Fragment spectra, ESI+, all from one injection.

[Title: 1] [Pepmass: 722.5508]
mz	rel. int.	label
264.2677	0.05	C16H35NNa+
266.2862	0.18	C18H36N+
267.2904	0.07
272.2566	0.12
273.2616	0.08
284.2960	0.15	C18H38NO+
285.2987	0.14
303.3143	0.04
520.5125	0.05	C34H66NO2+
521.5148	0.10
538.5201	0.39	C34H68NO3+
539.5225	1.00	C38H67O+
540.5252	0.22
546.6298	0.04
556.5233	0.09
557.5375	0.26
558.5370	0.05
722.5552	0.73	C40H77NNaO8+ (precursor)
$$$$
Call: A weak lead: HexCer 34:1;O2, C40H77NO8, [M+Na]+. Another ion of the same compound would help confirm this. RT = 9.6 min

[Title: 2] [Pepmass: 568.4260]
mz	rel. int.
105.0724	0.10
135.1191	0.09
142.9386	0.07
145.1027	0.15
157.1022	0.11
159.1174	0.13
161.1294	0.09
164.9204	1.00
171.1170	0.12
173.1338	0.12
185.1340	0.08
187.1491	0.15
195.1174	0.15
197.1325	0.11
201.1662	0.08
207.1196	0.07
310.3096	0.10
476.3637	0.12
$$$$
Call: Low-mass fragments fit 173.1338 C13H17+, 171.1170 C13H15+, 159.1174 C12H15+, 157.1022 C12H13+. RT = 9.0 min

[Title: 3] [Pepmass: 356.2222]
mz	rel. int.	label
81.0706	0.14	C6H9+
93.0701	0.12	C7H9+
95.0859	0.32	C7H11+
103.0538	0.13	C8H7+
105.0708	0.14	C8H9+
107.0869	0.16
109.1005	0.19
119.0872	0.11
121.1023	0.25	C9H13+
131.0489	0.26	C9H7O+
133.1014	0.11	C10H13+
135.0450	1.00	C8H7O2+
135.1174	0.64	C10H15+
149.0992	0.11
149.1315	0.41
175.1478	0.13	C13H19+
181.1224	0.14	C11H17O2+
195.1399	0.16
$$$$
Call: Best ion formula, uncertain: C22H30NO3+. RT = 6.7 min

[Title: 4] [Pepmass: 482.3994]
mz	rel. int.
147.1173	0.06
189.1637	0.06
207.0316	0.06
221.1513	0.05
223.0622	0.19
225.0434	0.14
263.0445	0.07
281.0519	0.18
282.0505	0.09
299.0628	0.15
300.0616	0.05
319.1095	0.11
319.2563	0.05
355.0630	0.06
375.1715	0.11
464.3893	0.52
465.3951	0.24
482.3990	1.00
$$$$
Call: Losses from the precursor: H2O to 464.3893. Low-mass fragments fit 147.1173 C11H15+. RT = 7.5 min

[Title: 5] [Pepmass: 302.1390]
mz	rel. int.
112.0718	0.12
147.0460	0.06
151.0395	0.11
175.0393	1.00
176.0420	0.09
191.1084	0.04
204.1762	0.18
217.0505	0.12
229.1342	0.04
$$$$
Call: Ranked ion formulas (unconfirmed): C17H20NO4+ (49% of fragment height). If right, neutral C17H19NO4, [M+H]+. If C17H20NO4+: assigned ions: 217.0505 C12H9O4+, 175.0393 C10H7O3+, 151.0395 C8H7O3+. RT = 4.9 min

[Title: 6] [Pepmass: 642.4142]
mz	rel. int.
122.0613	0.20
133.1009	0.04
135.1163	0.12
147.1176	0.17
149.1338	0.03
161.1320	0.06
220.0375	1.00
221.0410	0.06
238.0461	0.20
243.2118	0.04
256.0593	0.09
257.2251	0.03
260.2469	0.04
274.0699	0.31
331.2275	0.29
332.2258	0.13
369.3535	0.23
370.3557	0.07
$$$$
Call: Low-mass fragments fit 161.1320 C12H17+, 147.1176 C11H15+. RT = 7.4 min

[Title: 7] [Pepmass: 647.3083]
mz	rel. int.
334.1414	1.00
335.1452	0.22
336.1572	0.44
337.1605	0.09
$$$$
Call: Ranked ion formulas (unconfirmed): C34H47O12+ (100% of fragment height). If right, neutral C34H46O12, [M+H]+. RT = 5.8 min

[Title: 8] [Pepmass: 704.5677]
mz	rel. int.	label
223.0647	0.08
252.2697	0.17	C17H34N+
267.0000	0.08
270.2807	0.26	C17H36NO+
348.2874	0.18
355.0718	0.14
506.4955	0.06	C33H64NO2+
524.5042	1.00	C33H66NO3+
525.5104	0.49
542.5125	0.26
543.5208	0.08
560.5007	0.43
561.5040	0.20
578.5058	0.12
658.4738	0.31
659.4871	0.16
701.5178	0.28
702.5275	0.13
$$$$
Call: Likely formula C39H77NO9 ([M+H]+, ion C39H78NO9+). RT = 9.3 min

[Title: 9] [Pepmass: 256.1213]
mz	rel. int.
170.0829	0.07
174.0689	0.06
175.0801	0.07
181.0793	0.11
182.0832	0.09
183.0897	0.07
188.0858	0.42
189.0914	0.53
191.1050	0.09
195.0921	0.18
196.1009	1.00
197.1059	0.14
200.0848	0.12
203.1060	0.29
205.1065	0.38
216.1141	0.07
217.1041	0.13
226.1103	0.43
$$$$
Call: Losses from the precursor: CH2O to 226.1103, C2H4O2 to 196.1009. RT = 6.4 min

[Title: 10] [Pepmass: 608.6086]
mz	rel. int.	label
70.0706	0.02
107.9657	0.02
115.0870	0.08	C5H11N2O+
129.1383	0.02	C7H17N2+
135.1157	0.02
282.2806	0.30	C18H36NO+
283.2828	0.06
285.0075	0.03
296.2963	0.33	C19H38NO+
297.2976	0.09
310.3119	0.06	C20H40NO+
311.3058	0.02	C19H39N2O+
351.2952	0.02
355.0672	0.03
369.3156	0.03
384.3958	0.02	C23H50N3O+
591.5887	0.04
608.6096	1.00	C38H78N3O2+ (precursor)
$$$$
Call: Best ion formula, uncertain: C38H78N3O2+. RT = 8.9 min

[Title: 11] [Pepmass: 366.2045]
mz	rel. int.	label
239.1318	0.40	C16H17NO+•
240.1346	0.07
257.1428	0.37	C16H19NO2+•
275.1537	0.08	C16H21NO3+•
366.2043	1.00	C21H29NNaO3+ (precursor)
$$$$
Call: [M+Na]+ of C21H29NO3; best candidate, uncertain: Piperolein B, O=C(CCCCCCC=Cc1ccc2c(c1)OCO2)N1CCCCC1. Another ion of the same compound would help confirm this. RT = 6.7 min

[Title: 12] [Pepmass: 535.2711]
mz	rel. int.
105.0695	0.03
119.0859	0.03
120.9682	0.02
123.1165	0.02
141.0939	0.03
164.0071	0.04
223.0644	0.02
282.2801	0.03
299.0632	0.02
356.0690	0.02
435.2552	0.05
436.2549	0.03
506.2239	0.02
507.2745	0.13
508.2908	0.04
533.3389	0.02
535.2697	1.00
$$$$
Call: Losses from the precursor: CO to 507.2745. Low-mass fragments fit 123.1165 C9H15+, 119.0859 C9H11+, 105.0695 C8H9+. RT = 8.2 min

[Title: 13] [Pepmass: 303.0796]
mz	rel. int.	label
153.0683	0.04
154.0788	0.03
181.0663	0.14
182.0730	0.50	C13H10O+•
183.0770	0.08
201.0323	0.02
217.0419	1.00	C13H10ClO+ (loss of C4H6O2)
218.0457	0.08
219.0378	0.29
220.0435	0.04
$$$$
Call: Best ion formula, uncertain: C17H16ClO3+. RT = 5.1 min.
Candidates for C17H17ClO4 [M+H-H2O]+, with the chance of each: Fenirofibrate, CC(C)(Oc1ccc(C(O)c2ccc(Cl)cc2)cc1)C(=O)O, p=30%; other, p=70%

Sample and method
Sample origin: Homo sapiens
Instrument: maXis
Preparation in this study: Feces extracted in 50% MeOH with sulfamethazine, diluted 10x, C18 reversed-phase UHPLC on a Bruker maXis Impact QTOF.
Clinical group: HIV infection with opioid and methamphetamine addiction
Material: feces
Extract: 50% methanol
Treatment: no buffer
Method: C18 RP-UHPLC, Bruker maXis Impact
Title: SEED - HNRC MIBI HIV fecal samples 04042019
Tags: CMI, SEED, HIV, fecal, Human
Accession: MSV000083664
